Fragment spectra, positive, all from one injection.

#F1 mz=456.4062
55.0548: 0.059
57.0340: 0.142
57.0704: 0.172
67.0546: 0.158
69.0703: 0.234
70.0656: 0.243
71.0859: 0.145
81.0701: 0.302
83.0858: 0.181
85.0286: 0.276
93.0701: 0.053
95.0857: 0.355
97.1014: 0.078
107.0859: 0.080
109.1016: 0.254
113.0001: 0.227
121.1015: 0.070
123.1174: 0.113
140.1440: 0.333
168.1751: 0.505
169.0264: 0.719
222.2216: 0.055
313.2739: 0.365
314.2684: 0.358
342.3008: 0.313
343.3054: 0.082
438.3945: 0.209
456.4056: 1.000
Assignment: Small ions: 168.1751 C11H22N+, 140.1440 C9H18N+, 123.1174 C9H15+, 121.1015 C9H13+, 109.1016 C8H13+, 107.0859 C8H11+, 97.1014 C7H13+, 95.0857 C7H11+, 93.0701 C7H9+, 85.0286 C4H5O2+, 83.0858 C6H11+, 81.0701 C6H9+, 71.0859 C5H11+, 70.0656 C4H8N+, 69.0703 C5H9+, 67.0546 C5H7+, 57.0704 C4H9+, 57.0340 C3H5O+, 55.0548 C4H7+. It comes off at 382 s.

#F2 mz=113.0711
54.0344: 0.054 C3H4N+
55.0184: 0.101 C3H3O+
55.0547: 0.114 C4H7+
56.0500: 0.222 C3H6N+
58.0656: 0.040 C3H8N+
59.0608: 1.000 C2H7N2+
60.0448: 0.088 C2H6NO+
68.0498: 0.079 C4H6N+
69.0451: 0.131 C3H5N2+
70.0655: 0.150 C4H8N+
71.0607: 0.485 C3H7N2+
71.0688: 0.089
72.0447: 0.076 C3H6NO+
72.0811: 0.511
73.0763: 0.595
74.0603: 0.074 C3H8NO+
83.0605: 0.083 C4H7N2+
85.0762: 0.054 C4H9N2+
95.0605: 0.089 C5H7N2+
96.0445: 0.046 C5H6NO+
96.0808: 0.080
113.0712: 0.885 C5H9N2O+ precursor
Assignment: C5H9N2O+; most likely C5H8N2O as [M+H]+. No structure assigned. Estimated probability 0.79. It comes off at 462 s.
Possible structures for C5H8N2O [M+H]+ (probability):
- 2-methyl-4,5-dihydro-1H-pyrimidin-6-one, CC1=NCCC(=O)N1 0.18
- N-(1-aminoethylidene)prop-2-enamide, C=CC(=O)N=C(C)N 0.04
- 6-Methyl-2,3,4,5-tetrahydropyridazin-3-one, CC1=NNC(=O)CC1 0.04
- something else 0.74

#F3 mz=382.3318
55.0548: 0.048 C4H7+
72.0811: 1.000 C4H10N+
118.0865: 0.892 C5H12NO2+
119.0899: 0.049
128.1074: 0.047 C7H14NO+
Assignment: Tentatively the lipid FA 18:1 amide of valine (C23H43NO3, [M+H]+). Estimated probability 0.60. It comes off at 343 s.

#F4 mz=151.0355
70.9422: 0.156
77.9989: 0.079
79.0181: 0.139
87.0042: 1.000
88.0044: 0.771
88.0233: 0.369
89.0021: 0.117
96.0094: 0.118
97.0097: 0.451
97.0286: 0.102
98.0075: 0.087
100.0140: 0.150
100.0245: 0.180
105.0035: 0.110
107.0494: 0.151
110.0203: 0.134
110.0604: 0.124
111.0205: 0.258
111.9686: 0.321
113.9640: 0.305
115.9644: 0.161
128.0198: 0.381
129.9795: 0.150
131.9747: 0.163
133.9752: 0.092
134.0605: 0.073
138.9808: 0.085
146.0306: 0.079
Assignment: Small ions: 97.0286 C5H5O2+. It comes off at 490 s.

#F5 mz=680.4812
57.0704: 0.464 C4H9+
59.0497: 0.503 C3H7O+
60.0449: 0.273
69.0703: 0.123 C5H9+
71.0859: 0.334 C5H11+
73.0288: 0.130
81.0701: 0.247 C6H9+
83.0857: 0.167 C6H11+
85.1014: 0.229 C6H13+
87.0442: 0.186
89.0599: 1.000
95.0858: 0.207 C7H11+
97.1014: 0.111 C7H13+
100.1122: 0.231
109.1014: 0.154 C8H13+
117.0915: 0.247
133.0865: 0.500
177.1128: 0.162
236.2376: 0.123 C16H30N+
264.2685: 0.188 C18H34N+
284.2951: 0.145 C18H38NO+
381.3848: 0.184
383.1411: 0.232 C22H24O4P+
439.2035: 0.304 C26H32O4P+
495.2664: 0.476 C30H40O4P+
496.2693: 0.161
551.3316: 0.162 C34H48O4P+
607.3935: 0.173 C38H56O4P+
Assignment: Ion formula probably C42H67NO4P+. Likely class: Organic phosphoric acids and derivatives. This scan alone may not settle the call. Estimated probability 0.82. It comes off at 365 s.

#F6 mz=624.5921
57.0704: 0.084 C4H9+
60.0449: 0.195 C2H6NO+
69.0703: 0.058 C5H9+
71.0859: 0.085 C5H11+
72.0447: 0.136 C3H6NO+
81.0701: 0.107 C6H9+
88.0758: 0.085 C4H10NO+
95.0856: 0.129 C7H11+
109.1015: 0.076 C8H13+
250.2530: 0.107 C17H32N+
264.2685: 0.083 C18H34N+
266.2844: 0.067 C18H36N+
278.2845: 0.134 C19H36N+
281.2955: 0.081
282.2792: 0.374 C18H36NO+
283.2825: 0.076
284.2586: 0.129 C17H34NO2+
299.3055: 0.084
309.3266: 0.384
310.3108: 1.000 C20H40NO+
311.3142: 0.209
324.2899: 0.118 C20H38NO2+
327.3372: 0.352
328.3400: 0.078
593.5980: 0.133
594.6019: 0.061
606.5821: 0.076 C39H76NO3+
608.5953: 0.062
Assignment: C39H78NO4+; most likely C39H77NO4 as [M+H]+. No structure assigned. Estimated probability 0.73. It comes off at 407 s.

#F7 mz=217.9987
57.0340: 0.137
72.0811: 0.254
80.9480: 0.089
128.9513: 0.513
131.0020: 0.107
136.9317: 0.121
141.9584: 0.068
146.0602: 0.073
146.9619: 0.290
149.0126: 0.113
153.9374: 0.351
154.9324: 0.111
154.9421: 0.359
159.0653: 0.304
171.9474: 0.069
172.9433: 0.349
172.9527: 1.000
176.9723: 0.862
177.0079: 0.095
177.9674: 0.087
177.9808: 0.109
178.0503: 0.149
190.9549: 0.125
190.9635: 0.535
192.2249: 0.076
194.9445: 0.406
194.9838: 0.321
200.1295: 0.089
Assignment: Reads as inorganic or metal-containing ion. Estimated probability 0.80. It comes off at 496 s.

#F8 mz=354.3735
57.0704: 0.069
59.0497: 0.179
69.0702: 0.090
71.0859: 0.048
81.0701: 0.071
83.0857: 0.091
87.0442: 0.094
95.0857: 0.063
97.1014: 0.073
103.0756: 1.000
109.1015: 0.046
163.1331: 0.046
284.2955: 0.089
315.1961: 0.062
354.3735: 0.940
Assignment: Small ions: 103.0756 C5H11O2+, 97.1014 C7H13+, 95.0857 C7H11+, 87.0442 C4H7O2+, 83.0857 C6H11+, 81.0701 C6H9+, 69.0702 C5H9+, 59.0497 C3H7O+, 57.0704 C4H9+. It comes off at 375 s.

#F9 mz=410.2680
57.0704: 0.200 C4H9+
67.0546: 0.099 C5H7+
69.0703: 0.094 C5H9+
71.0859: 0.158 C5H11+
81.0701: 0.151 C6H9+
83.0858: 0.160 C6H11+
85.1015: 0.103 C6H13+
86.0966: 0.047
95.0857: 0.249 C7H11+
97.1014: 0.098 C7H13+
98.9844: 0.155 H4O4P+
109.1016: 0.371 C8H13+
123.1174: 0.106 C9H15+
137.1332: 0.042 C10H17+
155.0107: 1.000 C3H8O5P+
239.2372: 0.136 C16H31O+
337.2856: 0.096
338.2890: 0.061
379.2964: 0.042
393.2409: 0.138 C19H38O6P+
Assignment: C19H41NO6P+; most likely C19H37O6P as [M+NH4]+. No structure assigned. Estimated probability 0.88. It comes off at 365 s.
Possible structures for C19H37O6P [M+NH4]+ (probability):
- CPA(16:0/0:0), CCCCCCCCCCCCCCCC(=O)OCC1COP(=O)(O)O1 0.56
- something else 0.44

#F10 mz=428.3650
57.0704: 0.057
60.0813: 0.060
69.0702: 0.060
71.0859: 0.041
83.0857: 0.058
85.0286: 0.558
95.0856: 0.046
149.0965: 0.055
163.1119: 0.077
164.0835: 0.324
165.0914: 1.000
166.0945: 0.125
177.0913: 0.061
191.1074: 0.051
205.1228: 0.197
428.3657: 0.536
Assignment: Small ions: 163.1119 C11H15O+, 149.0965 C10H13O+, 85.0286 C4H5O2+, 83.0857 C6H11+, 69.0702 C5H9+, 60.0813 C3H10N+, 57.0704 C4H9+. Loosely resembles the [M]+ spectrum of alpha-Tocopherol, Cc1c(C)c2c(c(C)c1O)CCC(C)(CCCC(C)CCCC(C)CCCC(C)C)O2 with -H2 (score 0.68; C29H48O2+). It comes off at 402 s.

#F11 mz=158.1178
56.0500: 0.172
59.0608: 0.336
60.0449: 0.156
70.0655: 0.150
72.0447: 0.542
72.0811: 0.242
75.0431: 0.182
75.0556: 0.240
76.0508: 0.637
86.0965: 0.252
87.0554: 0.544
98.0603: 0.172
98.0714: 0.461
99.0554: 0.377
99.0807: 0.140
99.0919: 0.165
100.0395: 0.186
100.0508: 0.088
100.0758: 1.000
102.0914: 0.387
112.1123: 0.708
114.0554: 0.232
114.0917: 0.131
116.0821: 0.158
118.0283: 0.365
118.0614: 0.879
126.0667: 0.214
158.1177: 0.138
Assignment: C8H16NO2+; most likely C8H15NO2 as [M+H]+. No structure assigned. It comes off at 424 s.

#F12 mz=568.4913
81.0701: 0.064 C6H9+
82.0653: 0.061 C5H8N+
95.0856: 0.048 C7H11+
236.2375: 1.000 C16H30N+
237.2410: 0.178
264.2688: 0.310 C18H34N+
265.2722: 0.251
266.2741: 0.042
281.2952: 0.115
282.2794: 0.371 C18H36NO+
283.2829: 0.128
296.2589: 0.044 C18H34NO2+
299.3060: 0.093
490.4630: 0.088 C32H60NO2+
537.5381: 0.048
Assignment: Ion formula probably C34H66NO5+. Estimated probability 0.69. It comes off at 398 s.

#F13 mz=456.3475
57.0704: 0.125 C4H9+
69.0703: 0.328 C5H9+
71.0859: 0.139 C5H11+
74.0239: 0.180 C2H4NO2+
81.0701: 0.441 C6H9+
85.0285: 0.174 C4H5O2+
93.0700: 0.164 C7H9+
95.0857: 0.456 C7H11+
107.0857: 0.180 C8H11+
109.1015: 0.250 C8H13+
113.0000: 0.159
119.0859: 0.128 C9H11+
121.1014: 0.187 C9H13+
131.0860: 0.125 C10H11+
133.1017: 0.198 C10H13+
135.1173: 0.149 C10H15+
145.1014: 0.220 C11H13+
147.1172: 0.158 C11H15+
157.1015: 0.132 C12H13+
159.1169: 0.189 C12H15+
161.1325: 0.117 C12H17+
169.0263: 0.671
184.1337: 0.219 C10H18NO2+
253.1953: 0.169 C19H25+
313.2742: 0.371 C19H37O3+
438.3375: 0.146 C29H44NO2+
440.3519: 0.151
456.3473: 1.000 C29H46NO3+ precursor
Assignment: Ion formula C29H46NO3+; adduct and structure open. Likely class: Steroids and steroid derivatives. Estimated probability 0.97. It comes off at 400 s.

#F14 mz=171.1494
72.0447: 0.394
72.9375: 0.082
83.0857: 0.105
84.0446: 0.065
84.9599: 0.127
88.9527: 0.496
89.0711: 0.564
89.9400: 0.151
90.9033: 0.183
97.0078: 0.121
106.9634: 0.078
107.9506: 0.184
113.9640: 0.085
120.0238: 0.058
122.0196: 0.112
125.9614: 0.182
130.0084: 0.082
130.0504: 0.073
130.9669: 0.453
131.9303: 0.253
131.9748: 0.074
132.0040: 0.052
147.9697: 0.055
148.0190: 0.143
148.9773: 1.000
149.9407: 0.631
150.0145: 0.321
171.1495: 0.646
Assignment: Ion formula probably C9H19N2O+. Much of the strong signal is not assigned to this ion. It comes off at 540 s.

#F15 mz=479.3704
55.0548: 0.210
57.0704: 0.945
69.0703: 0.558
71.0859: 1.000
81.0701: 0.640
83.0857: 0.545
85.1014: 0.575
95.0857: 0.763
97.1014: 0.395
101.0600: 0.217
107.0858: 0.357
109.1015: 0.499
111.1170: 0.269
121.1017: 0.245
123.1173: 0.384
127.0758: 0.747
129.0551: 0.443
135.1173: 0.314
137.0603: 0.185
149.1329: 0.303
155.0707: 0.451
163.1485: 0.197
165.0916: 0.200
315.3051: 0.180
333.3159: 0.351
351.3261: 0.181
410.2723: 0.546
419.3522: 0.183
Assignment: Small ions: 165.0916 C10H13O2+, 163.1485 C12H19+, 155.0707 C8H11O3+, 149.1329 C11H17+, 137.0603 C8H9O2+, 135.1173 C10H15+, 129.0551 C6H9O3+, 127.0758 C7H11O2+, 123.1173 C9H15+, 121.1017 C9H13+, 111.1170 C8H15+, 109.1015 C8H13+, 107.0858 C8H11+, 101.0600 C5H9O2+, 97.1014 C7H13+, 95.0857 C7H11+, 85.1014 C6H13+, 83.0857 C6H11+, 81.0701 C6H9+, 71.0859 C5H11+, 69.0703 C5H9+, 57.0704 C4H9+, 55.0548 C4H7+. Tentative formulas, best first: C24H51N2O7+, score 0.14. It comes off at 366 s.

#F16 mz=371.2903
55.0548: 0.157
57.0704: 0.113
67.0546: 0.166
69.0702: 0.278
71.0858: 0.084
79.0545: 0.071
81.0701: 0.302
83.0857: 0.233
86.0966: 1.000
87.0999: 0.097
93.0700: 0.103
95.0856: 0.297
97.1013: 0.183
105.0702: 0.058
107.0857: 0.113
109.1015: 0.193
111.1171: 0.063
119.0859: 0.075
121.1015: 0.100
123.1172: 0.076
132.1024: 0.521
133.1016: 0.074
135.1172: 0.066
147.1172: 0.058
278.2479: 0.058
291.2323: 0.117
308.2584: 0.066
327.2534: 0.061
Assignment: Tentative formulas, best first: C20H39N2O4+, score 0.79. If right, neutral C20H38N2O4, [M+H]+. If C20H39N2O4+: fragment formulas: 327.2534 C19H35O4+, 308.2584 C19H34NO2+, 291.2323 C19H31O2+, 278.2479 C18H32NO+, 147.1172 C11H15+, 135.1172 C10H15+, 133.1016 C10H13+, 132.1024 C6H14NO2+, 123.1172 C9H15+, 121.1015 C9H13+, 119.0859 C9H11+, 111.1171 C8H15+, 109.1015 C8H13+, 107.0857 C8H11+, 105.0702 C8H9+, 97.1013 C7H13+, 95.0856 C7H11+, 93.0700 C7H9+, 86.0966 C5H12N+, 83.0857 C6H11+, 81.0701 C6H9+, 79.0545 C6H7+, 71.0858 C5H11+, 69.0702 C5H9+, 67.0546 C5H7+, 57.0704 C4H9+, 55.0548 C4H7+. It comes off at 347 s.

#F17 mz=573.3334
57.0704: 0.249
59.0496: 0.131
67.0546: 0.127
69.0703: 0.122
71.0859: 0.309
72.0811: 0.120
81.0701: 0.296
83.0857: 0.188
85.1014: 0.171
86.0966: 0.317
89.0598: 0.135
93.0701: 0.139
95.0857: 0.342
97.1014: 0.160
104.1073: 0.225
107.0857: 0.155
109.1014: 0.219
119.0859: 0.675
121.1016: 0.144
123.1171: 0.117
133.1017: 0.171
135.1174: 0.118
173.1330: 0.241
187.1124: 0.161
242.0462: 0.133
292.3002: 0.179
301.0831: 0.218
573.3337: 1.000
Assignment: Small ions: 173.1330 C13H17+, 135.1174 C10H15+, 133.1017 C10H13+, 123.1171 C9H15+, 121.1016 C9H13+, 119.0859 C9H11+, 109.1014 C8H13+, 107.0857 C8H11+, 104.1073 C5H14NO+, 97.1014 C7H13+, 95.0857 C7H11+, 93.0701 C7H9+, 89.0598 C4H9O2+, 86.0966 C5H12N+, 85.1014 C6H13+, 83.0857 C6H11+, 81.0701 C6H9+, 72.0811 C4H10N+, 71.0859 C5H11+, 69.0703 C5H9+, 67.0546 C5H7+, 59.0496 C3H7O+, 57.0704 C4H9+. Tentative formulas, best first: C35H45N2O5+, score 0.35. It comes off at 337 s.

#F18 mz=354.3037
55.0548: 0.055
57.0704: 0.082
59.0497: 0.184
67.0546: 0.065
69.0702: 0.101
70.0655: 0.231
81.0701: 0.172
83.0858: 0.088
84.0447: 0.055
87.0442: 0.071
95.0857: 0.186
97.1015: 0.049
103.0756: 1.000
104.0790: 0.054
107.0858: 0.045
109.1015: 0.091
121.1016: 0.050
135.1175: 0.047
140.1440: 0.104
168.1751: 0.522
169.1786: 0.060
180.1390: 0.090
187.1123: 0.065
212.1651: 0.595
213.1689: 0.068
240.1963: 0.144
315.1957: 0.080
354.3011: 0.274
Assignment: Small ions: 140.1440 C9H18N+, 109.1015 C8H13+, 103.0756 C5H11O2+, 95.0857 C7H11+, 87.0442 C4H7O2+, 84.0447 C4H6NO+, 83.0858 C6H11+, 81.0701 C6H9+, 70.0655 C4H8N+, 69.0702 C5H9+, 67.0546 C5H7+, 59.0497 C3H7O+, 57.0704 C4H9+, 55.0548 C4H7+. It comes off at 365 s.

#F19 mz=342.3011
55.0548: 0.096 C4H7+
57.0704: 0.161 C4H9+
62.0605: 0.084 C2H8NO+
67.0546: 0.118 C5H7+
69.0703: 0.098 C5H9+
71.0859: 0.132 C5H11+
72.0811: 1.000 C4H10N+
73.0845: 0.055
81.0701: 0.163 C6H9+
83.0857: 0.122 C6H11+
85.1013: 0.081 C6H13+
86.0602: 0.104 C4H8NO+
86.0966: 0.416 C5H12N+
93.0700: 0.061 C7H9+
95.0856: 0.141 C7H11+
97.1015: 0.057 C7H13+
105.0701: 0.058 C8H9+
109.1015: 0.097 C8H13+
118.0866: 0.745 C5H12NO2+
121.1014: 0.064 C9H13+
132.1024: 0.258 C6H14NO2+
134.0637: 0.084
163.0755: 0.059
202.0847: 0.278
282.2794: 0.190 C18H36NO+
283.2634: 0.152 C18H35O2+
324.3264: 0.079
325.1527: 0.133
Assignment: [M+H]+ of C20H39NO3; a weak lead is 2-(pentadecanoylamino)pentanoic acid, CCCCCCCCCCCCCCC(=O)NC(CCC)C(=O)O or something close to it. Estimated probability 0.52. It comes off at 335 s.

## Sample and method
Species: Mus musculus
Acquired on: Q-Exactive
Preparation in this study: Fecal extracts analysed on Vanquish UHPLC with Q Exactive MS, Kinetex C18 column (50x2 mm, 1.7 um); features detected with MZmine 4.2 and feature-based molecular networking.
Study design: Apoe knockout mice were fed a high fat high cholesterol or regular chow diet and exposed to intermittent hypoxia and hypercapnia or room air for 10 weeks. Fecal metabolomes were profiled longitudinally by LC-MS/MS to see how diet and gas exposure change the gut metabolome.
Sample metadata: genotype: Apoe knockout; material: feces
Dataset: ApoEKO IHC mousegut
